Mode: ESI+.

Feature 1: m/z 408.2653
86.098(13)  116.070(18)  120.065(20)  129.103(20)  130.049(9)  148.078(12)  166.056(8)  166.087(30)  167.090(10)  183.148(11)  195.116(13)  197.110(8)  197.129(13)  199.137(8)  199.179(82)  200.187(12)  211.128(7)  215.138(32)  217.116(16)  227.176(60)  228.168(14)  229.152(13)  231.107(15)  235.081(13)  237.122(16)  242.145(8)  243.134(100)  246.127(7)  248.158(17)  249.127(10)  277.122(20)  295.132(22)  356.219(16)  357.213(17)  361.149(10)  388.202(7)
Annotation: Low-mass fragments fit 120.065 C4H10NO3+, 116.070 C5H10NO2+, 86.098 C5H12N+. Elutes at 2.7 min.

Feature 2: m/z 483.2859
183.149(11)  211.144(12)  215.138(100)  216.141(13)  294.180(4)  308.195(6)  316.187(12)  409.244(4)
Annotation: Tentative formulas, best first: C28H39N2O5+, score 0.09. Elutes at 3.0 min.

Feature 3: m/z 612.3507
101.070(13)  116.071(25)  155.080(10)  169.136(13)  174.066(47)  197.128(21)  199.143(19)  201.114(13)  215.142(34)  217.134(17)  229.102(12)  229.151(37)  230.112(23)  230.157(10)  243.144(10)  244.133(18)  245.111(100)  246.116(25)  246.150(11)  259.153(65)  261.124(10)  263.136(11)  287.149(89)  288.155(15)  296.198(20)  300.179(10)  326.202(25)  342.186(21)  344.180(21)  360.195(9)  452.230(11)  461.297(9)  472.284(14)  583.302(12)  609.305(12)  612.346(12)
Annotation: Low-mass fragments fit 116.071 C5H10NO2+, 101.070 C4H9N2O+. Elutes at 3.7 min.

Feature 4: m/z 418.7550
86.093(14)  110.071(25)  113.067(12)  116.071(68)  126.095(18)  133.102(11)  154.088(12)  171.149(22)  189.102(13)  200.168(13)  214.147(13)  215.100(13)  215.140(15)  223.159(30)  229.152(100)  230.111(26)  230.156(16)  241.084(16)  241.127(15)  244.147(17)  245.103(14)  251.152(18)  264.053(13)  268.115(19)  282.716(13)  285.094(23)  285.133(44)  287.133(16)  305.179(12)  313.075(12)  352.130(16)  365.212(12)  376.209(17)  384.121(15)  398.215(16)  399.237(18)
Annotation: Low-mass fragments fit 154.088 C8H12NO2+, 116.071 C5H10NO2+. Elutes at 3.7 min.

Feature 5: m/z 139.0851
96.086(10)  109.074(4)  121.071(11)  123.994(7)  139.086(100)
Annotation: Composition C7H11N2O+; not identified further. This scan alone may not settle the call. Elutes at 4.8 min.

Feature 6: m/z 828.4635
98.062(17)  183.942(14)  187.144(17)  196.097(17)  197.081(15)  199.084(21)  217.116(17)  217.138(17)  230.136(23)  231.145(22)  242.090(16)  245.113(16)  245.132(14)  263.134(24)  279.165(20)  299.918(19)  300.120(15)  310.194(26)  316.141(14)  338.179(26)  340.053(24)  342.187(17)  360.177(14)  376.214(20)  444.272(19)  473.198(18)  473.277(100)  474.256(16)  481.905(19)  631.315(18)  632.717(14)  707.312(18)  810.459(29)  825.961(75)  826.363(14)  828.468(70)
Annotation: Mass differences fit H2O to 810.459. Low-mass fragments fit 98.062 C5H8NO+. Elutes at 4.8 min.

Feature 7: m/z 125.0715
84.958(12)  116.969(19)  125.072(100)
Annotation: Tentative composition C6H9N2O+. Possibly formed in the source. Elutes at 4.9 min.

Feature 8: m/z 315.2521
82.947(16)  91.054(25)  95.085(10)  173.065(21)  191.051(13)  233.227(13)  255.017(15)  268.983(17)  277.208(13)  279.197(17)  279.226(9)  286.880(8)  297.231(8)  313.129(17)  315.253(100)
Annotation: Tentative composition C18H35O4+. Another ion of the same compound would help confirm this. Elutes at 6.1 min.

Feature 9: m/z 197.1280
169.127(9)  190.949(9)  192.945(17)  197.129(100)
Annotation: Tentative composition C10H17N2O2+. This scan alone may not settle the call. Elutes at 9.6 min.

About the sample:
Species: Staphylococcus epidermidis
Instrument: maXis
Preparation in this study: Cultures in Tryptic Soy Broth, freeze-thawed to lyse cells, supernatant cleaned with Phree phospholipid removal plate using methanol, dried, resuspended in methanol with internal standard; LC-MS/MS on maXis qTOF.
Medium: Tryptic Soy Broth
Extract: methanol
Setting: healthy human skin isolate
Material: bacterial culture supernatant extract
Project: Staphylococcus healthy skin isolates
MassIVE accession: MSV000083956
